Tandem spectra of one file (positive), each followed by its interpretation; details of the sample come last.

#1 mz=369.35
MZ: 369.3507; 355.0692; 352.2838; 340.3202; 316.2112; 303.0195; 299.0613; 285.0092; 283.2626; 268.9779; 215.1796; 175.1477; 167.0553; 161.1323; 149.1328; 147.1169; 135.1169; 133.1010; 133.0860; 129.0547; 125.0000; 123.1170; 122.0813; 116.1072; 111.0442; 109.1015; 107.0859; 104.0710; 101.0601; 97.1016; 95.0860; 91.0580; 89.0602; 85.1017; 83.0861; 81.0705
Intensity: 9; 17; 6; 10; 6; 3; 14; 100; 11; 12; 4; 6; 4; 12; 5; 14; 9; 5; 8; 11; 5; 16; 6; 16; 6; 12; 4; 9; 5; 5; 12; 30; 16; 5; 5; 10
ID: Low-mass fragments fit 147.1169 C11H15+, 135.1169 C10H15+, 123.1170 C9H15+, 122.0813 C4H12NO3+, 109.1015 C8H13+, 104.0710 C4H10NO2+, 97.1016 C7H13+, 95.0860 C7H11+, 89.0602 C4H9O2+, 85.1017 C6H13+, 83.0861 C6H11+, 81.0705 C6H9+. Commonly read as 89.0602 (polyethylene glycol unit), though other structures fit. Retention time: 2129 s.

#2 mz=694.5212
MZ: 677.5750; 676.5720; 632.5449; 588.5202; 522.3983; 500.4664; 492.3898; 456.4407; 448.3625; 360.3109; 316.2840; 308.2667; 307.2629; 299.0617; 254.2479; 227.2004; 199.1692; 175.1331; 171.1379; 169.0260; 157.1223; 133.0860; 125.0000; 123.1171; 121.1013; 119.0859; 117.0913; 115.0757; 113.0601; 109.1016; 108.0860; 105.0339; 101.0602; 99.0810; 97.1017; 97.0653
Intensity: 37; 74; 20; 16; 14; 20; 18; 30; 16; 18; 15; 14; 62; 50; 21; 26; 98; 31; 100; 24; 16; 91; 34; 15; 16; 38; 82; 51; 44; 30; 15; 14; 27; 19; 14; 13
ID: Low-mass fragments fit 123.1171 C9H15+, 121.1013 C9H13+, 119.0859 C9H11+, 117.0913 C6H13O2+, 115.0757 C6H11O2+, 113.0601 C6H9O2+, 109.1016 C8H13+, 101.0602 C5H9O2+, 99.0810 C6H11O+, 97.1017 C7H13+, 97.0653 C6H9O+. Retention time: 2126 s.

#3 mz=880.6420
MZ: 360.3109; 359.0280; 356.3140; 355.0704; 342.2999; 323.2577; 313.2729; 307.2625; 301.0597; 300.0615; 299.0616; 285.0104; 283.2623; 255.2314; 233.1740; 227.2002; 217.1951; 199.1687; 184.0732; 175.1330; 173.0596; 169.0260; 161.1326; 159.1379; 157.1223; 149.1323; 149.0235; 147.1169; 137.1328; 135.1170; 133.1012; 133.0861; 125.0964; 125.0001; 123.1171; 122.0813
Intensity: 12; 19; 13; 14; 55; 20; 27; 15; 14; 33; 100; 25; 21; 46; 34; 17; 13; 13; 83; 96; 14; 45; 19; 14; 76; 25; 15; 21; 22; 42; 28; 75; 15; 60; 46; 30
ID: Low-mass fragments fit 161.1326 C12H17+, 147.1169 C11H15+, 137.1328 C10H17+, 135.1170 C10H15+, 125.0964 C8H13O+, 123.1171 C9H15+, 122.0813 C4H12NO3+. Retention time: 2127 s.

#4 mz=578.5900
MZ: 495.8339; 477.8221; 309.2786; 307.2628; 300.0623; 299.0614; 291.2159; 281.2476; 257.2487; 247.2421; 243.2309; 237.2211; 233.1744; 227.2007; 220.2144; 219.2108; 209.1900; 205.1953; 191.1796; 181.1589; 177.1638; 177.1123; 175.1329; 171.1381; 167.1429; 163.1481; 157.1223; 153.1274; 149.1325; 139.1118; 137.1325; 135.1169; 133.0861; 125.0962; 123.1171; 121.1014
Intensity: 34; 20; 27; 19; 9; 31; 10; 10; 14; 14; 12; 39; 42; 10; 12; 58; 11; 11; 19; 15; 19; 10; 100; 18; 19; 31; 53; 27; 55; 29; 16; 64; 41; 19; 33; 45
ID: Low-mass fragments fit 149.1325 C11H17+, 137.1325 C10H17+, 135.1169 C10H15+, 123.1171 C9H15+, 121.1014 C9H13+. Retention time: 2127 s.

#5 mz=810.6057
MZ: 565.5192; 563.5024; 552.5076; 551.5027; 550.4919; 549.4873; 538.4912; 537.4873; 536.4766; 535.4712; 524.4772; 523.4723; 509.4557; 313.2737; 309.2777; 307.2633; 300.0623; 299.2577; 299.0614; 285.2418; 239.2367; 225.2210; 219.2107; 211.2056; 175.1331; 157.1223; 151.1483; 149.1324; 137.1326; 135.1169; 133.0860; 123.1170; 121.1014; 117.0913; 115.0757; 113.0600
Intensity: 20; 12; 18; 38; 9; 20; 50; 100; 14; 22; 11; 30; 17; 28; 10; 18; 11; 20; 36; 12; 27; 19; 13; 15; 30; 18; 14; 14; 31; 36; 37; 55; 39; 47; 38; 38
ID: Low-mass fragments fit 151.1483 C11H19+, 137.1326 C10H17+, 135.1169 C10H15+, 123.1170 C9H15+, 121.1014 C9H13+, 117.0913 C6H13O2+, 115.0757 C6H11O2+, 113.0600 C6H9O2+. Retention time: 2124 s.

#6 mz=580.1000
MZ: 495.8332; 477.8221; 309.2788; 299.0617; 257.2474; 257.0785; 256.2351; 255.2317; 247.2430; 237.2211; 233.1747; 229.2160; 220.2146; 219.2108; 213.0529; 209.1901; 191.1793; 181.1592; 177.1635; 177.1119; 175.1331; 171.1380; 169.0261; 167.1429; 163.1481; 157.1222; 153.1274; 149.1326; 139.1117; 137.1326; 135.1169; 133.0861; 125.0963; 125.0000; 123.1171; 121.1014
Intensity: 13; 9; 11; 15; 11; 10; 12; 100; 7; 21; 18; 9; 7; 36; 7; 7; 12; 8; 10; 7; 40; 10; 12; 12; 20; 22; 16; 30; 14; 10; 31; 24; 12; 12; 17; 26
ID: Low-mass fragments fit 149.1326 C11H17+, 137.1326 C10H17+, 135.1169 C10H15+, 123.1171 C9H15+, 121.1014 C9H13+. Retention time: 2123 s.

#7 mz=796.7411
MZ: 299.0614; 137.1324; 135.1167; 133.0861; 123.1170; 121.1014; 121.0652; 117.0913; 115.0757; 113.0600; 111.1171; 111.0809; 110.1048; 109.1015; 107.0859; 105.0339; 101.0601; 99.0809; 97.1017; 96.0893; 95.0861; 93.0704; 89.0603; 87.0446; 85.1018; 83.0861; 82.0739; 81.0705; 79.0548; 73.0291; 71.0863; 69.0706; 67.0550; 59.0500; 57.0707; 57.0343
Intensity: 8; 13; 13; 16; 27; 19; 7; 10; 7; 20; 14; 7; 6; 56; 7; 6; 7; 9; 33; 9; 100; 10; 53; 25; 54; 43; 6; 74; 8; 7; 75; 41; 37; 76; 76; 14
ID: Low-mass fragments fit 135.1167 C10H15+, 123.1170 C9H15+, 121.1014 C9H13+, 121.0652 C8H9O+, 117.0913 C6H13O2+, 115.0757 C6H11O2+, 113.0600 C6H9O2+, 111.1171 C8H15+, 111.0809 C7H11O+, 109.1015 C8H13+, 107.0859 C8H11+, 101.0601 C5H9O2+, 99.0809 C6H11O+, 97.1017 C7H13+, 95.0861 C7H11+, 93.0704 C7H9+, 89.0603 C4H9O2+, 87.0446 C4H7O2+, 85.1018 C6H13+, 83.0861 C6H11+, 81.0705 C6H9+, 79.0548 C6H7+, 73.0291 C3H5O2+, 71.0863 C5H11+, 69.0706 C5H9+, 67.0550 C5H7+, 59.0500 C3H7O+, 57.0707 C4H9+, 57.0343 C3H5O+. Commonly read as 89.0603 (polyethylene glycol unit), though other structures fit. Retention time: 2128 s.

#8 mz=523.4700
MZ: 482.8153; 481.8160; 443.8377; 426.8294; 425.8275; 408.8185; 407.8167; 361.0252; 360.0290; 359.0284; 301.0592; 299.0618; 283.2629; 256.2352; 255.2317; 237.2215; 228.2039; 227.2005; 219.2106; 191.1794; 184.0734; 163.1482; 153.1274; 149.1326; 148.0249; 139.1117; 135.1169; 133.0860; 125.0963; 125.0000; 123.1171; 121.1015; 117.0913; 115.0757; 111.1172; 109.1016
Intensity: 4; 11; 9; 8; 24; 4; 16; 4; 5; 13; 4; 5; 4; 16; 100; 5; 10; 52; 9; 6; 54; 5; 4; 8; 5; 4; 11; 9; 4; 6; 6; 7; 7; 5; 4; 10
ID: Low-mass fragments fit 163.1482 C12H19+, 149.1326 C11H17+, 135.1169 C10H15+, 123.1171 C9H15+, 121.1015 C9H13+, 117.0913 C6H13O2+, 115.0757 C6H11O2+, 109.1016 C8H13+. Retention time: 2123 s.

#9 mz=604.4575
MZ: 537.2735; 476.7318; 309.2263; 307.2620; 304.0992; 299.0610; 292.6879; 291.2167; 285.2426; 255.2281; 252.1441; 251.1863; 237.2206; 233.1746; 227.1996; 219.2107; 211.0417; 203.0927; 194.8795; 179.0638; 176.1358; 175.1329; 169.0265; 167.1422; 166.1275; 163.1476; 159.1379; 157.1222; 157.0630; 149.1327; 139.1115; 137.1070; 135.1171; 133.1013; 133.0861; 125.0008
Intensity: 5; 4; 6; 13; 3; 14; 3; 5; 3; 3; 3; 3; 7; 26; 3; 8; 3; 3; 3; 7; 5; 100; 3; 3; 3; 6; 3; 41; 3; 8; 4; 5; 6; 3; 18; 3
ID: Low-mass fragments fit 149.1327 C11H17+, 135.1171 C10H15+. Retention time: 2129 s.

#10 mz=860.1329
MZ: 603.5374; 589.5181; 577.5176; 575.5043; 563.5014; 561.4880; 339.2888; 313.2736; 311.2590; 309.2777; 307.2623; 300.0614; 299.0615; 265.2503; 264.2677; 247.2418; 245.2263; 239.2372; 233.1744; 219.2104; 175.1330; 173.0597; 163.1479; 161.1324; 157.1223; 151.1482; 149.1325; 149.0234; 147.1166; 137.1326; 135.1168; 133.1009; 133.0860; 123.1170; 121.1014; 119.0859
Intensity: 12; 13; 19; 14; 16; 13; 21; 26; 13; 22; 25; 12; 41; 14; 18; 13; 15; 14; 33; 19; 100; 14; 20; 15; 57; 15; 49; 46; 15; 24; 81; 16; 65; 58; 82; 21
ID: Low-mass fragments fit 151.1482 C11H19+, 149.1325 C11H17+, 137.1326 C10H17+, 135.1168 C10H15+, 123.1170 C9H15+, 121.1014 C9H13+, 119.0859 C9H11+. Retention time: 2128 s.

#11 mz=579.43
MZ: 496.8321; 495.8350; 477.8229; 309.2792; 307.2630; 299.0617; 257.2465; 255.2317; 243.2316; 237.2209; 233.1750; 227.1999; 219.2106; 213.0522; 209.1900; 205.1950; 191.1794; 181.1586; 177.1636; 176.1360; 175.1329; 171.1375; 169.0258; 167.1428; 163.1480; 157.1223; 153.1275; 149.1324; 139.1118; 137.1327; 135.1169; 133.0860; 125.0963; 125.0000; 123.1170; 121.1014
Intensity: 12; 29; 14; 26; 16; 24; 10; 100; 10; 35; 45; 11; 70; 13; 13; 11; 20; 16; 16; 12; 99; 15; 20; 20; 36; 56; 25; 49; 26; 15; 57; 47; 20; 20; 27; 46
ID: Low-mass fragments fit 149.1324 C11H17+, 137.1327 C10H17+, 135.1169 C10H15+, 123.1170 C9H15+, 121.1014 C9H13+. Retention time: 2126 s.

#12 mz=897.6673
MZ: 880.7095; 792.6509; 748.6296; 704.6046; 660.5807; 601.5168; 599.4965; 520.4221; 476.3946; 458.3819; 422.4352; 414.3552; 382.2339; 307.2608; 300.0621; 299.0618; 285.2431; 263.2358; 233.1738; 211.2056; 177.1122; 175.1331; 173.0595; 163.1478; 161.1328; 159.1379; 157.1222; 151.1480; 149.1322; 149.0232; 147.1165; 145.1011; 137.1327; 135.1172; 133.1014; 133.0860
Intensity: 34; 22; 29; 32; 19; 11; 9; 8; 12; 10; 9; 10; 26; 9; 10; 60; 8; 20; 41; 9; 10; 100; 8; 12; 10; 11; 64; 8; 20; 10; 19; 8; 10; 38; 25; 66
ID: Low-mass fragments fit 161.1328 C12H17+, 137.1327 C10H17+, 135.1172 C10H15+. Retention time: 2128 s.

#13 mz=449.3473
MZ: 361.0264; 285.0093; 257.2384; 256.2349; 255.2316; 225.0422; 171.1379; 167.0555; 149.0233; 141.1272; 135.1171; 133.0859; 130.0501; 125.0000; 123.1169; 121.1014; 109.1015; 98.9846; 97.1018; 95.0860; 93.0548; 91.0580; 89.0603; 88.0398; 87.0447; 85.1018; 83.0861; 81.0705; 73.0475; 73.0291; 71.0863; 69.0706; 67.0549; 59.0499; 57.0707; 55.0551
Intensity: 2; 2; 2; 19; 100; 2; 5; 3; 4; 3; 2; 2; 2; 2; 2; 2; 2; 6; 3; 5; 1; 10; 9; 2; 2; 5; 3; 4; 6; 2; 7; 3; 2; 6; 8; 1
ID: Low-mass fragments fit 89.0603 C4H9O2+, 71.0863 C5H11+, 59.0499 C3H7O+, 57.0707 C4H9+. Retention time: 2126 s.

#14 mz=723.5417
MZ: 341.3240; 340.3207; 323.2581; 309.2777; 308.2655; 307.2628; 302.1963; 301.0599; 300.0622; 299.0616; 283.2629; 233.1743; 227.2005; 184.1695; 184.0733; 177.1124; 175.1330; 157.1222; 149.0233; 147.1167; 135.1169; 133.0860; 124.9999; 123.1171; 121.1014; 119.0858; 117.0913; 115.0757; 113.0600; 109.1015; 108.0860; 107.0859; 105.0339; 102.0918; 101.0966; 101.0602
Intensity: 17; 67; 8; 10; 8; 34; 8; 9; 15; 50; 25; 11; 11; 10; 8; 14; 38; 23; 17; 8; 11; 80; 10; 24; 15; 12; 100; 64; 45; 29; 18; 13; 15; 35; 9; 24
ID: Low-mass fragments fit 135.1169 C10H15+, 123.1171 C9H15+, 121.1014 C9H13+, 119.0858 C9H11+, 117.0913 C6H13O2+, 115.0757 C6H11O2+, 113.0600 C6H9O2+, 109.1015 C8H13+, 107.0859 C8H11+, 102.0918 C5H12NO+, 101.0966 C6H13O+, 101.0602 C5H9O2+. Retention time: 2126 s.

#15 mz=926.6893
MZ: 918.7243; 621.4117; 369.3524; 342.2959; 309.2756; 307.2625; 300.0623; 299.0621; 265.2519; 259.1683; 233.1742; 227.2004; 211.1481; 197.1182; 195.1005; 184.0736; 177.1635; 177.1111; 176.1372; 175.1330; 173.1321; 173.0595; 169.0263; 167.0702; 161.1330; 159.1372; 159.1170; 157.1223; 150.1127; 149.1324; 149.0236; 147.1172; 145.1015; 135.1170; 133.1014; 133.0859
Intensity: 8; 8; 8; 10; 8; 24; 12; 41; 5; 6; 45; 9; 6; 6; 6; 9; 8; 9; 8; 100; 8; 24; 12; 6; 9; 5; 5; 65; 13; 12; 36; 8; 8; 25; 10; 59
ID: Low-mass fragments fit 161.1330 C12H17+, 159.1170 C12H15+, 150.1127 C6H16NO3+, 147.1172 C11H15+, 145.1015 C11H13+, 135.1170 C10H15+. Retention time: 2121 s.

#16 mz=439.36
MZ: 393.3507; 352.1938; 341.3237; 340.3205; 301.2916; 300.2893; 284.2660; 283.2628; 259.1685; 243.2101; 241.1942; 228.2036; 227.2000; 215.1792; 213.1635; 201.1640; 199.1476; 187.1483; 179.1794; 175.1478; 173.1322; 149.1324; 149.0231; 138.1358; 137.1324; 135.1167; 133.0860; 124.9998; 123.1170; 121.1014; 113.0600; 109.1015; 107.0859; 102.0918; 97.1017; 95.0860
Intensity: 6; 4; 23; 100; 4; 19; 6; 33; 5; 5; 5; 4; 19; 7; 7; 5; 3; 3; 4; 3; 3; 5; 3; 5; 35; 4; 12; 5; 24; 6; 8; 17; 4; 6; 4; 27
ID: Low-mass fragments fit 137.1324 C10H17+, 123.1170 C9H15+, 121.1014 C9H13+, 113.0600 C6H9O2+, 109.1015 C8H13+, 102.0918 C5H12NO+, 95.0860 C7H11+. Retention time: 2127 s.

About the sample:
Organism: Theonella swinhoei
Mass spectrometer: Q Exactive
Preparation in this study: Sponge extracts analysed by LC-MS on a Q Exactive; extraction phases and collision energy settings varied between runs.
Project: Theonella swinhoei (white chemotype)
